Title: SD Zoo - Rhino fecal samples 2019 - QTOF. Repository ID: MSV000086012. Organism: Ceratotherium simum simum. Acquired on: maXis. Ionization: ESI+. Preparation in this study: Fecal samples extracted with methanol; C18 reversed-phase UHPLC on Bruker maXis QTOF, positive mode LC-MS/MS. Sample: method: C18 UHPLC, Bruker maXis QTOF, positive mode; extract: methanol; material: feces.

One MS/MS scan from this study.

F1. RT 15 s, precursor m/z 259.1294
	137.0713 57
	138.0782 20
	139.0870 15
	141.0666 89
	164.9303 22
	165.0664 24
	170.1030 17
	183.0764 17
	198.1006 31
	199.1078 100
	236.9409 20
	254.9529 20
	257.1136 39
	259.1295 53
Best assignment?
Neutral losses: C2H4O2 to 199.1078. Ranked ion formulas (unconfirmed): C11H19N2O5+ 0.86. If right, neutral C11H18N2O5, [M+H]+. Under C11H19N2O5+: fragment formulas: 199.1078 C9H15N2O3+, 183.0764 C8H11N2O3+, 165.0664 C8H9N2O2+, 141.0666 C6H9N2O2+, 139.0870 C7H11N2O+, 137.0713 C7H9N2O+.
